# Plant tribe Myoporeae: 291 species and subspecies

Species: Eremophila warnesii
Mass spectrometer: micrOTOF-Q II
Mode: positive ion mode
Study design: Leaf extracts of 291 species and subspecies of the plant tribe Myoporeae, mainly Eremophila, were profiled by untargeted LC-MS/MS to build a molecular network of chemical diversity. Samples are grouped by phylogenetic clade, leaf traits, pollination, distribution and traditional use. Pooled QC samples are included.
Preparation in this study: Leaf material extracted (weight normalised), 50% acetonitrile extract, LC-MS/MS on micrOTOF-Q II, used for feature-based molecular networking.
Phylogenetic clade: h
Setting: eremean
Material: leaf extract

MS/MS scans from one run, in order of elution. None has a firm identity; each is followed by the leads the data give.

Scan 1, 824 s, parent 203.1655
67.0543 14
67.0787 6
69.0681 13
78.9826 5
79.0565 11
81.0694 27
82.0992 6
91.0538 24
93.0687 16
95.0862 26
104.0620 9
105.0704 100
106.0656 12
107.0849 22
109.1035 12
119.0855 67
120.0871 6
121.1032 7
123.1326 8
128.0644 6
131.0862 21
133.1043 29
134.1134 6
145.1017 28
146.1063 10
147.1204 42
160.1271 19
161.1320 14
Ion formula probably C11H23O3+. The call may need more than this one scan.
Assigned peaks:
  m/z 119.0855 C9H11+ loss of C2H12O3
  m/z 107.0849 C8H11+ loss of C3H12O3
  m/z 105.0704 C8H9+ loss of C3H14O3
  m/z 95.0862 C7H11+ loss of C4H12O3
  m/z 93.0687 C7H9+ loss of C4H14O3
  m/z 91.0538 C7H7+ loss of C4H16O3
  m/z 81.0694 C6H9+ loss of C5H14O3
  m/z 69.0681 C5H9+ loss of C6H14O3
  m/z 67.0543 C5H7+ loss of C6H16O3

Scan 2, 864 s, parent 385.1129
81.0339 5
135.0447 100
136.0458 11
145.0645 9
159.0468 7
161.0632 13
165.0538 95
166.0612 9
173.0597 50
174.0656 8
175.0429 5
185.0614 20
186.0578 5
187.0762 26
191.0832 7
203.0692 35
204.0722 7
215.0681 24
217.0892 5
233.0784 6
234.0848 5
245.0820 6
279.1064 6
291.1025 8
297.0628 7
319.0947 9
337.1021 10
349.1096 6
Probably not a sample metabolite as such: calcium adduct ion, CaC16H25O8+.

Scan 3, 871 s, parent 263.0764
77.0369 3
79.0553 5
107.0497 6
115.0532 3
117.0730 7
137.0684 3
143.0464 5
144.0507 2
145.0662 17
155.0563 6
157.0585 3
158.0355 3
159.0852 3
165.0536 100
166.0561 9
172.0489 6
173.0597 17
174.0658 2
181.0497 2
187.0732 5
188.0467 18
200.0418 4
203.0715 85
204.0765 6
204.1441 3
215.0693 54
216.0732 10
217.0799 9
Probably not a sample metabolite as such: calcium adduct ion, CaC16H15O+.

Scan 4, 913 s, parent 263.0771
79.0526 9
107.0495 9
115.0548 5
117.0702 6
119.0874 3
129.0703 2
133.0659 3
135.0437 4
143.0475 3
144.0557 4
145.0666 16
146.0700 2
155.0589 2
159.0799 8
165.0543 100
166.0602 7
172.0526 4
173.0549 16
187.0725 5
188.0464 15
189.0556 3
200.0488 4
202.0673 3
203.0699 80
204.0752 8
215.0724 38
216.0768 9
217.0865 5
Probably not a sample metabolite as such: calcium adduct ion, CaC16H15O+.

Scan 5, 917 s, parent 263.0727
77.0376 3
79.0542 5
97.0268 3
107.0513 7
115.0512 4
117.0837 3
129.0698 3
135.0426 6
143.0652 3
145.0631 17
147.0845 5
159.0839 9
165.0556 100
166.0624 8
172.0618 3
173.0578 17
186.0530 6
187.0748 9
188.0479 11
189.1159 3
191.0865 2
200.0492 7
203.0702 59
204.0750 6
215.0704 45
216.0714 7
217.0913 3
Probably not a sample metabolite as such: calcium adduct ion, CaC16H15O+.

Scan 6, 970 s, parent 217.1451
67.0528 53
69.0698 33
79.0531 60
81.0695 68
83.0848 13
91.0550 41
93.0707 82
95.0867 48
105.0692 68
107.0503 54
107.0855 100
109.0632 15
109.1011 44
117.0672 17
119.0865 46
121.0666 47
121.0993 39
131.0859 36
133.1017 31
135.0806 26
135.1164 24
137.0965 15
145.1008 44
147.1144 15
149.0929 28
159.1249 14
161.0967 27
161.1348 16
Ion formula probably C11H21O4+.
Assigned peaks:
  m/z 145.1008 C11H13+ loss of H8O4
  m/z 137.0965 C9H13O+ loss of C2H8O3
  m/z 135.1164 C10H15+ loss of CH6O4
  m/z 135.0806 C9H11O+ loss of C2H10O3
  m/z 133.1017 C10H13+ loss of CH8O4
  m/z 131.0859 C10H11+ loss of CH10O4
  m/z 121.0993 C9H13+ loss of C2H8O4
  m/z 119.0865 C9H11+ loss of C2H10O4
  m/z 109.1011 C8H13+ loss of C3H8O4
  m/z 109.0632 C7H9O+ loss of C4H12O3
  m/z 107.0855 C8H11+ loss of C3H10O4
  m/z 107.0503 C7H7O+ loss of C4H14O3
  m/z 105.0692 C8H9+ loss of C3H12O4
  m/z 95.0867 C7H11+ loss of C4H10O4
  m/z 93.0707 C7H9+ loss of C4H12O4
  m/z 91.0550 C7H7+ loss of C4H14O4
  m/z 83.0848 C6H11+ loss of C5H10O4
  m/z 81.0695 C6H9+ loss of C5H12O4
  m/z 79.0531 C6H7+ loss of C5H14O4
  m/z 69.0698 C5H9+ loss of C6H12O4
  m/z 67.0528 C5H7+ loss of C6H14O4

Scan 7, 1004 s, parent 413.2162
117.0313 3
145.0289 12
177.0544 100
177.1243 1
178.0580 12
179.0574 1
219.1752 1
Ion formula probably C22H29N4O4+.
Assigned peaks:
  m/z 177.0544 C10H9O3+
  m/z 145.0289 C9H5O2+
